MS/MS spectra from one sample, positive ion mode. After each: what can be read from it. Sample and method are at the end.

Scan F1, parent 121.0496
strong (>30%): 94.0402 [C4H4N3+] 121.0510 [C5H5N4+ (precursor)]
medium (5-30%): 56.9647 67.0288 [C3H3N2+] 94.0644
weak (<5%): 52.0171 53.0366 66.0337 [C4H4N+] 69.0696 77.0390 95.0425 106.0645 107.0713
Result: [M+H]+ of C5H4N4, probably Purine, c1ncc2nc[nH]c2n1. A better scan would help confirm this. Estimated probability 0.80. Retention 12.5 min.
Chance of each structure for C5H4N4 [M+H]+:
Purine, c1ncc2nc[nH]c2n1, p=0.80
other, p=0.20

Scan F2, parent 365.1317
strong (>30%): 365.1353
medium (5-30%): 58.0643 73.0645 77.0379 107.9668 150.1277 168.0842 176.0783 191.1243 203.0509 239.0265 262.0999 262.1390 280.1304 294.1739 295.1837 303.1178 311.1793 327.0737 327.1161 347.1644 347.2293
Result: Fragments with one fitting formula: 150.1277 C10H16N+, 77.0379 C6H5+. Retention 12.5 min.

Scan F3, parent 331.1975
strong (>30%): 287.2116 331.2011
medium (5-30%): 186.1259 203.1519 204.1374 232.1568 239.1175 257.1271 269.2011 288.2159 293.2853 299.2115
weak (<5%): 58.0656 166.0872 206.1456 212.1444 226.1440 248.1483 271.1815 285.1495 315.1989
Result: Formula candidates: C19H27N2O3+ (67% of fragment height). The first would be C19H26N2O3 as [M+H]+. Assuming C19H27N2O3+: peaks explained: 287.2116 C18H27N2O+, 285.1495 C18H21O3+, 271.1815 C17H23N2O+, 269.2011 C18H25N2+, 226.1440 C12H20NO3+, 212.1444 C15H18N+, 204.1374 C13H18NO+, 166.0872 C9H12NO2+, 58.0656 C3H8N+. Losses from the precursor: CO2 to 287.2116. Retention 12.5 min.

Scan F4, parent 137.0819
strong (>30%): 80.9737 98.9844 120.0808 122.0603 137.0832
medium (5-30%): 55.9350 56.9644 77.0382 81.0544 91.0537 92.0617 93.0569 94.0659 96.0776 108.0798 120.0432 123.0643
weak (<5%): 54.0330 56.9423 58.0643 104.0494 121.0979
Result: Fragments with one fitting formula: 122.0603 C7H8NO+, 120.0808 C8H10N+, 94.0659 C6H8N+, 91.0537 C7H7+, 77.0382 C6H5+. Retention 12.5 min.

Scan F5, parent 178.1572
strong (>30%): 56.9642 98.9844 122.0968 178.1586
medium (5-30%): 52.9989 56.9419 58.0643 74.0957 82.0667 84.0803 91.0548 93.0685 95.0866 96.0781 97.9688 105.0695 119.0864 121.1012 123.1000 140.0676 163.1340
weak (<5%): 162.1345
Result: Ion C12H20N+, likely [M+H]+ of C12H19N; structure open. Retention 12.7 min.

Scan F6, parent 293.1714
strong (>30%): 57.0698 [C4H9+] 181.0498 [C9H9O4+] 209.1178 [C12H17O3+] 237.1122 [C13H17O4+] 293.1756 [C17H25O4+ (precursor)]
medium (5-30%): 73.0649 [C4H9O+] 111.0442 [C6H7O2+] 111.0783 120.0439 125.0596 [C7H9O2+] 153.0560 164.1199 [C11H16O+•] 169.1577 170.9255 191.1038 195.1032 211.0038 214.9182 219.1014 [C13H15O3+] 224.1675 231.0550 238.1160
Result: Ion formula probably C17H25O4+. A better scan would help confirm this. Estimated probability 0.82. Retention 12.7 min.

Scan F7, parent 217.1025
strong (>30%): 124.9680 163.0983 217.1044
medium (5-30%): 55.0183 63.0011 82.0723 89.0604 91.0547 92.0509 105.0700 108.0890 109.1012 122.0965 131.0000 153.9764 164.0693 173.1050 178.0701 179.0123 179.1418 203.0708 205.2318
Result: Fragments with one fitting formula: 122.0965 C8H12N+, 109.1012 C8H13+, 89.0604 C4H9O2+, 55.0183 C3H3O+. Retention 12.8 min.

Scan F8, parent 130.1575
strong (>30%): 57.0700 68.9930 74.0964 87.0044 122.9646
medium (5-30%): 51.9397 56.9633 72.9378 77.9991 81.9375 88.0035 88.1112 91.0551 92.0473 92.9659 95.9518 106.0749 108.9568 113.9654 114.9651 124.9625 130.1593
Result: Ion formula probably C8H20N+. Much of the strong signal is not assigned to this ion. Retention 12.8 min.

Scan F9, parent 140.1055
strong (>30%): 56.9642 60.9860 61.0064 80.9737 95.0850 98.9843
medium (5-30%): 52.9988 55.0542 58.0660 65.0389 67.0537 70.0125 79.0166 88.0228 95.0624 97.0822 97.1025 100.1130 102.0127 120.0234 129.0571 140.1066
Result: Composition C8H14NO+; not identified further. Much of the strong signal is not assigned to this ion. Retention 12.8 min.

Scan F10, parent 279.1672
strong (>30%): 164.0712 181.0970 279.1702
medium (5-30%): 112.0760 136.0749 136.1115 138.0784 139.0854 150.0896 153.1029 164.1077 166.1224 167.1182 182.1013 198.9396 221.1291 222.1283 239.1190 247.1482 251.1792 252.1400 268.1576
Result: Formula candidates: C15H23N2O3+ (55% of fragment height). Fragments with one fitting formula: 167.1182 C9H15N2O+, 153.1029 C8H13N2O+, 136.1115 C9H14N+, 112.0760 C6H10NO+. Retention 12.8 min.

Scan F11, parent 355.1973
strong (>30%): 283.1441 [C17H19N2O2+] 298.1678 [C18H22N2O2+•]
medium (5-30%): 160.1102 213.0068 272.8795 284.1478 299.1711 299.2114 [C19H27N2O+] 300.1747 315.1574
weak (<5%): 180.1013 [C10H14NO2+] 210.1259 286.2187 342.2309
Result: Ion formula probably C21H27N2O3+. A better scan would help confirm this. Estimated probability 0.84. Retention 12.9 min.

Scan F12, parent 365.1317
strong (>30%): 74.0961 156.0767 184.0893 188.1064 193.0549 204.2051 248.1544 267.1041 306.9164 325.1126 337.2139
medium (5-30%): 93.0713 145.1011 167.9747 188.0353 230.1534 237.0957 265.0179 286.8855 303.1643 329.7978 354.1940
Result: Fragments with one fitting formula: 156.0767 C6H10N3O2+, 145.1011 C11H13+, 74.0961 C4H12N+. Retention 12.9 min.

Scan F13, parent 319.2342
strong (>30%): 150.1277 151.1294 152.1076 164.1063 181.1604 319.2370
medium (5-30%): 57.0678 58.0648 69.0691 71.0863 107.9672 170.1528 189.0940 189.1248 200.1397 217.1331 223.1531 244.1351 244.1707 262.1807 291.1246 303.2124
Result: Fragments with one fitting formula: 152.1076 C9H14NO+, 150.1277 C10H16N+, 71.0863 C5H11+, 69.0691 C5H9+, 58.0648 C3H8N+. Retention 12.9 min.

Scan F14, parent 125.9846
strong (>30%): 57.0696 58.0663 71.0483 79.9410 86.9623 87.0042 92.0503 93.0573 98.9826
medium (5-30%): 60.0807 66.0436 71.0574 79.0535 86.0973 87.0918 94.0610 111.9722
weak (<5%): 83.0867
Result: No confident match or formula. Retention 13.0 min.

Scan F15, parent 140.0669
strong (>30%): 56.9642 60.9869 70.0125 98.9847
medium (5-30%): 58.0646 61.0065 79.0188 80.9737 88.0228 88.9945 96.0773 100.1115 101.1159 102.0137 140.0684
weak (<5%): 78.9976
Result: Composition C5H11NNaO2+; not identified further. This ion alone may not settle the call. Much of the strong signal is not assigned to this ion. Retention 13.0 min.

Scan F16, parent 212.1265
strong (>30%): 69.0326 [C4H5O+] 88.9515 166.0873 [C9H12NO2+] 168.1022 [C9H14NO2+]
medium (5-30%): 58.0644 [C3H8N+] 83.0865 [C6H11+] 84.9592 90.9030 93.0681 97.0649 [C6H9O+] 99.0640 122.0964 [C8H12N+] 131.9308 138.0921 [C8H12NO+] 139.0975 140.1065 [C8H14NO+] 141.1103 142.0851 151.0971 167.0894 169.1041 183.1191
Result: Ion formula probably C11H18NO3+. A better scan would help confirm this. Estimated probability 0.89. Retention 13.1 min.

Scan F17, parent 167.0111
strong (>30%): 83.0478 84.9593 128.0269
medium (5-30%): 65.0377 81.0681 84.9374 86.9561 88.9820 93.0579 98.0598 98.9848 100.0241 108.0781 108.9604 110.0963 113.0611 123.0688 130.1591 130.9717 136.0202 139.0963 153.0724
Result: Unknown. Retention 13.1 min.

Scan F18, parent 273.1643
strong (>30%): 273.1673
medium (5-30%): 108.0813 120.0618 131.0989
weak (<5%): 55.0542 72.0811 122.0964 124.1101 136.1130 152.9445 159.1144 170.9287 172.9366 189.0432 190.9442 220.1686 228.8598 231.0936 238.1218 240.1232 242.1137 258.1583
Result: Fragments with one fitting formula: 136.1130 C9H14N+, 122.0964 C8H12N+, 108.0813 C7H10N+, 72.0811 C4H10N+, 55.0542 C4H7+. Retention 13.2 min.

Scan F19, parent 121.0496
strong (>30%): 94.0400 [C4H4N3+] 121.0509 [C5H5N4+ (precursor)]
medium (5-30%): 67.0285 [C3H3N2+]
weak (<5%): 52.0170 56.9638 57.0680 79.0165 81.0700 95.0427 110.0826
Result: Tentatively Purine, c1ncc2nc[nH]c2n1 (C5H4N4, [M+H]+). Estimated probability 0.69. Retention 13.4 min.
Chance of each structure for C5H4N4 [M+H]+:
Purine, c1ncc2nc[nH]c2n1, p=0.69
2,4,7,8-tetrazabicyclo[4.2.1]nona-1(8),2,4,6(9)-tetraene, C1=NC=Nc2cc1[nH]n2, p=0.03
other, p=0.28

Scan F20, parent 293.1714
strong (>30%): 57.0694 [C4H9+] 73.0646 [C4H9O+] 111.0432 [C6H7O2+] 153.0544 [C8H9O3+] 181.0491 [C9H9O4+] 209.1186 237.1130 [C13H17O4+] 293.1753 [C17H25O4+ (precursor)]
medium (5-30%): 57.0316 58.0725 71.0847 [C5H11+] 83.0492 [C5H7O+] 97.0649 [C6H9O+] 137.0224 [C7H5O3+] 163.1122 [C11H15O+] 177.0939 195.1017 [C11H15O3+] 214.9138 218.1241 219.0998 237.0722 265.1805 [C16H25O3+]
Result: Ion formula probably C17H25O4+. A better scan would help confirm this. Estimated probability 0.87. Retention 13.4 min.

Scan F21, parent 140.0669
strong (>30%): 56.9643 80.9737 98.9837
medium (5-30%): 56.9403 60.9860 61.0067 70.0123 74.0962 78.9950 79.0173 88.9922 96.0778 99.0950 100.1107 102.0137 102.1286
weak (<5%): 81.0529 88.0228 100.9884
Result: Losses from the precursor: CO2 to 96.0778. Retention 13.6 min.

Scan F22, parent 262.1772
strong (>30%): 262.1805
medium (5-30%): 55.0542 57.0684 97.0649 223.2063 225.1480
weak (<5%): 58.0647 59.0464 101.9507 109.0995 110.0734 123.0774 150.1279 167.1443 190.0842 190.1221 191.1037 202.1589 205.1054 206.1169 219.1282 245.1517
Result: Ion formula probably C16H24NO2+. Retention 13.7 min.

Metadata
Species: Streptomyces sp.
Preparation in this study: Extracts of broth and mycelium from cultures in medium A and GYM, some with XAD resin; Agilent 6550 Q-TOF LC-MS; data converted to mzXML.
Sample metadata: strain: CBMAI 2043; medium: GYM; material: mycelium
Title: Endophytic Streptomyces sp. CBMAI 2043
Keywords: Streptomyces, endophytic, Citrus
MassIVE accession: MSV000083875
